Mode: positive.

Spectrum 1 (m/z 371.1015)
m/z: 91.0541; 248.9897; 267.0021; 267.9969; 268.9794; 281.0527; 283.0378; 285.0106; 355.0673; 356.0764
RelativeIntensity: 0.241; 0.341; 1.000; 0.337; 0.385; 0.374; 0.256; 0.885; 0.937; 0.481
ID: Fragments with one fitting formula: 91.0541 C7H7+. Often a marker: 91.0541 (benzyl or tropylium); isomers are possible. tR 442 s.

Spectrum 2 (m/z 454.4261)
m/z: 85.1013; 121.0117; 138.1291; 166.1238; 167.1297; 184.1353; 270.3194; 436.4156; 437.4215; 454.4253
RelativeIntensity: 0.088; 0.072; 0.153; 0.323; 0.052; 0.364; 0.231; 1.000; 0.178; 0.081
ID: [M+H]+ of C28H55NO3; a weak lead is 10-(octadecylamino)-10-oxodecanoic acid, CCCCCCCCCCCCCCCCCCNC(=O)CCCCCCCCC(=O)O or something close to it. Likely class: Fatty Acyls. (p = 0.64). tR 463 s.
Assigned peaks: 454.4253 C28H56NO3+ (precursor); 436.4156 C28H54NO2+ (loss of H2O); 166.1238 C10H16NO+; 138.1291 C9H16N+; 85.1013 C6H13+
Ranked candidates for C28H55NO3 [M+H]+: 10-(octadecylamino)-10-oxodecanoic acid, CCCCCCCCCCCCCCCCCCNC(=O)CCCCCCCCC(=O)O, p=0.64; not listed, p=0.36

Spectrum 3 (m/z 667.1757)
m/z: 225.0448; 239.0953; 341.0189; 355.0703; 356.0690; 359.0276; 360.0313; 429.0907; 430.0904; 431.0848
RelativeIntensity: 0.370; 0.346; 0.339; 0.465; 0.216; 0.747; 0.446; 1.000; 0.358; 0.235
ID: Likely siloxane background ion. (p = 0.95). tR 476 s.

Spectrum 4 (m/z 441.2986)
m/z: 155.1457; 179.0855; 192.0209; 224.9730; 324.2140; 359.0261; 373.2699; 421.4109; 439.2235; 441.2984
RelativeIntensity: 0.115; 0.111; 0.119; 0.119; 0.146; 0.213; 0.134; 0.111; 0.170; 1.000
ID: Ion formula C26H42NaO4+; adduct and structure open. Another ion of the same compound would help confirm this. tR 475 s.

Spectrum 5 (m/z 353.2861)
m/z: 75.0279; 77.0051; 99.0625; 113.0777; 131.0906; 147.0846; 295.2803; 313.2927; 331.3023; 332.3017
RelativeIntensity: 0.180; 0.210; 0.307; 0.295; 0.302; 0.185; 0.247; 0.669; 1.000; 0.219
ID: Unknown. tR 445 s.

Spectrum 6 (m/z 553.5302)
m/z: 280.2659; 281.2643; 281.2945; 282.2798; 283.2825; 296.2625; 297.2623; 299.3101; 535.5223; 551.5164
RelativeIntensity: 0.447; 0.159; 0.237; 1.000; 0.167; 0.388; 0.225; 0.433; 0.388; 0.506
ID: Ion formula C34H69N2O3+; adduct and structure open. This scan alone may not settle the call. tR 480 s.

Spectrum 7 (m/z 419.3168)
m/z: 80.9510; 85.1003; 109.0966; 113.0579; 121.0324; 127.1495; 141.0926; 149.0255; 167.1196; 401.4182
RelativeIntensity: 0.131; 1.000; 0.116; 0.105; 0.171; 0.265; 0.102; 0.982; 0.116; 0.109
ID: Likely formula C26H42O4 ([M+H]+, ion C26H43O4+). Some main peaks are unassigned, so the spectrum may be mixed. tR 476 s.

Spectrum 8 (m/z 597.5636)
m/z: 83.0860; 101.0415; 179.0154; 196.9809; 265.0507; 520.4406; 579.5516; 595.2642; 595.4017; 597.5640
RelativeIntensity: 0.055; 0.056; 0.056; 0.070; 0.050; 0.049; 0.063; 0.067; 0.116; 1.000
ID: Precursor loses H2O to 579.5516. Fragments with one fitting formula: 83.0860 C6H11+. tR 446 s.

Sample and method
Species named by the depositors: Homo sapiens
Instrument: maXis
Study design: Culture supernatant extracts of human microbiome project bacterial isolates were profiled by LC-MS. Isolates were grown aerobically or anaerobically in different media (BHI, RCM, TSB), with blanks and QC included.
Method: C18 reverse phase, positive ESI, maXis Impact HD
Extract: SPE, 100% methanol elution
Material: culture supernatant
Medium: brain heart infusion broth
Setting: aerobic
Strain: Lactobacillus crispatus EX533959VC07
Study: HMP cultures full set
